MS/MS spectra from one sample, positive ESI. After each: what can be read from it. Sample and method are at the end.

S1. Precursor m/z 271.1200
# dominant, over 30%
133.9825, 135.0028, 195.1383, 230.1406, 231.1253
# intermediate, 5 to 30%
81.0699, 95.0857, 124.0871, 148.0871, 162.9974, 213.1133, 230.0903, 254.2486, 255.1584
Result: No confident formula. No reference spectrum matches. Elutes at 325 s.

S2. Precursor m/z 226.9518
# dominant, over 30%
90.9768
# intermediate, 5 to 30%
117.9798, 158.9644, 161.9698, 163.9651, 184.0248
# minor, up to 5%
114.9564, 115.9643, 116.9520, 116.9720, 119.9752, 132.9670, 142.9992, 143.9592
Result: Reads as inorganic or metal-containing ion. Estimated probability 0.80. Elutes at 326 s.

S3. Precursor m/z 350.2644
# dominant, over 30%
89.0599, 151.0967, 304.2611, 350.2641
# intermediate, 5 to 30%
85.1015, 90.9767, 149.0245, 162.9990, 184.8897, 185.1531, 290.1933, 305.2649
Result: Ranked ion formulas (unconfirmed): C16H36N3O5+, score 0.09. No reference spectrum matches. Elutes at 327 s.

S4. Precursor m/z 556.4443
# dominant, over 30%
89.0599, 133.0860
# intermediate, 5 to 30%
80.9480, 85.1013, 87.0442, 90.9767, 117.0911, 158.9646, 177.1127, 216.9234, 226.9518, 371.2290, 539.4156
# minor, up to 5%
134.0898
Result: [M+NH4]+ of C28H58O9; a weak lead is Octaethylene glycol monododecyl ether, CCCCCCCCCCCCOCCOCCOCCOCCOCCOCCOCCOCCO or something close to it. Class: Organooxygen compounds. Estimated probability 0.52. Elutes at 328 s.
Fragment ions: 539.4156: C28H59O9+ | 371.2290: C16H35O9+ | 177.1127: C8H17O4+ | 133.0860: C6H13O3+ | 117.0911: C6H13O2+ | 89.0599: C4H9O2+ | 87.0442: C4H7O2+ | 85.1013: C6H13+
Ranked candidates for C28H58O9 [M+NH4]+: 0.41 Octaethylene glycol monododecyl ether, CCCCCCCCCCCCOCCOCCOCCOCCOCCOCCOCCOCCO | 0.59 not listed

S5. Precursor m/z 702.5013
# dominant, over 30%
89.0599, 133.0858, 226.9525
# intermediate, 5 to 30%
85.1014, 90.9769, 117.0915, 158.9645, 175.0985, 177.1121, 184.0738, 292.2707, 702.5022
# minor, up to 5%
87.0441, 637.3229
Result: Likely formula C34H68O13 ([M+NH4]+, ion C34H72NO13+). Estimated probability 0.71. Elutes at 328 s.
Fragment ions: 702.5022: C34H72NO13+ precursor | 184.0738: C9H12O4+• | 177.1121: C8H17O4+ | 133.0858: C6H13O3+ | 117.0915: C6H13O2+ | 89.0599: C4H9O2+ | 87.0441: C4H7O2+ | 85.1014: C6H13+

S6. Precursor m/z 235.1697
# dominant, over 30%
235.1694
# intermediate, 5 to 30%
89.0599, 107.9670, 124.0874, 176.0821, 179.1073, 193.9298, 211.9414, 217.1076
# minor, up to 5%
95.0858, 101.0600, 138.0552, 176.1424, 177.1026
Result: Likely formula C15H22O2 ([M+H]+, ion C15H23O2+). Elutes at 328 s.

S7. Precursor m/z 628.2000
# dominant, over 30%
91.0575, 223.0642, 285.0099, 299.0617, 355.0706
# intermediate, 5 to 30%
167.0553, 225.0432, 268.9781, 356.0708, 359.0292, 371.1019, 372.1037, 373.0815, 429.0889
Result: Reads as siloxane background ion. Estimated probability 0.95. Elutes at 329 s.

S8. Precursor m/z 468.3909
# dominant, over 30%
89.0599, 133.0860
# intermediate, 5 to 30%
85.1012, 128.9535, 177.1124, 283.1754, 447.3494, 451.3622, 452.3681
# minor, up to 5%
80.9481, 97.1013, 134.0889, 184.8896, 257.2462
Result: Likely formula C24H50O7 ([M+NH4]+, ion C24H54NO7+). Class: Organooxygen compounds. Estimated probability 0.81. Elutes at 329 s.
Fragment ions: 451.3622: C24H51O7+ | 283.1754: C12H27O7+ | 85.1012: C6H13+
Ranked candidates for C24H50O7 [M+NH4]+: 0.20 Hexaethylene glycol monododecyl ether, CCCCCCCCCCCCOCCOCCOCCOCCOCCOCCO | 0.05 CCCCCCCCCCC(C)OCCOCCOCCOCCOCCOCCO (in silico) | 0.75 not listed

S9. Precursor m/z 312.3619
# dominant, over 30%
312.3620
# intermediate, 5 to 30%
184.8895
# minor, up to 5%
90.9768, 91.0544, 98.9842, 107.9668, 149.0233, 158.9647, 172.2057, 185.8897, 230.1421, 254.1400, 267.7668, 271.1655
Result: No confident formula. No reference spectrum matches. Elutes at 330 s.

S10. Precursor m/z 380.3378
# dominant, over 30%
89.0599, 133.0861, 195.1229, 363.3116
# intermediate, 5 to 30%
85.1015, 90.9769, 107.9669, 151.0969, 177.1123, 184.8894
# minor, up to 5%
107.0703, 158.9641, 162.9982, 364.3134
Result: [M+NH4]+ of C20H42O5; probably 3,6,9,12-Tetraoxatetracosan-1-ol, CCCCCCCCCCCCOCCOCCOCCOCCO or a near isomer. Class: Organooxygen compounds. Estimated probability 0.88. Elutes at 330 s.
Fragment ions: 363.3116: C20H43O5+ | 195.1229: C8H19O5+ | 151.0969: C6H15O4+ | 107.0703: C4H11O3+ | 85.1015: C6H13+
Ranked candidates for C20H42O5 [M+NH4]+: 0.40 3,6,9,12-Tetraoxatetracosan-1-ol, CCCCCCCCCCCCOCCOCCOCCOCCO | 0.06 2-[2-[2-[2-(3-methylundecoxy)ethoxy]ethoxy]ethoxy]ethanol, CCCCCCCCC(C)CCOCCOCCOCCOCCO | 0.54 not listed

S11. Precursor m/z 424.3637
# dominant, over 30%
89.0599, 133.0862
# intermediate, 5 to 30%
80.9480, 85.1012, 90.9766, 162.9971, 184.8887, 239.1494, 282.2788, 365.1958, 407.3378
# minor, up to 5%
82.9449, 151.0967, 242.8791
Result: [M+NH4]+ of C22H46O6; probably Laureth-5, CCCCCCCCCCCCOCCOCCOCCOCCOCCO or a near isomer. Class: Organooxygen compounds. Estimated probability 0.88. Elutes at 330 s.
Fragment ions: 407.3378: C22H47O6+ | 239.1494: C10H23O6+ | 151.0967: C6H15O4+ | 85.1012: C6H13+
Ranked candidates for C22H46O6 [M+NH4]+: 0.38 Laureth-5, CCCCCCCCCCCCOCCOCCOCCOCCOCCO | 0.62 not listed

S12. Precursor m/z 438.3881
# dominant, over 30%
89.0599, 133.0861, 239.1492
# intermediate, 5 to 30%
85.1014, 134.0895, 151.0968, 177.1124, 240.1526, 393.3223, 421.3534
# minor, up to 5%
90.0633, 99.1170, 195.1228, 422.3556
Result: No confident formula. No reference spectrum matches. Elutes at 331 s.

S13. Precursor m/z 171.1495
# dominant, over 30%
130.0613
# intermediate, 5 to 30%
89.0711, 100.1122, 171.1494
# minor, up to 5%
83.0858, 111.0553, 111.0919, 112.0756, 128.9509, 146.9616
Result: Likely formula C9H18N2O ([M+H]+, ion C9H19N2O+). Much of the strong signal is not assigned to this ion. Elutes at 332 s.

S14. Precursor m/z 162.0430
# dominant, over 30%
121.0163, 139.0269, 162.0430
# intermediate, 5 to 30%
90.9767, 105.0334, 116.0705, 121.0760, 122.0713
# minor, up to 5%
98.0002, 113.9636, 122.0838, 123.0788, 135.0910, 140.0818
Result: No confident formula. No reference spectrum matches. Elutes at 333 s.

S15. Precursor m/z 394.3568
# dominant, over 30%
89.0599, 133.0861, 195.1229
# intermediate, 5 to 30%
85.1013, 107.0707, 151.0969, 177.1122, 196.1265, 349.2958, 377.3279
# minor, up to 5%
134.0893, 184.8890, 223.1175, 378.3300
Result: No confident formula. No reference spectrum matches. Elutes at 333 s.

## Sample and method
Acquired on: Q Exactive
Sample metadata: run type: blank
Data set: ONR RatStudy
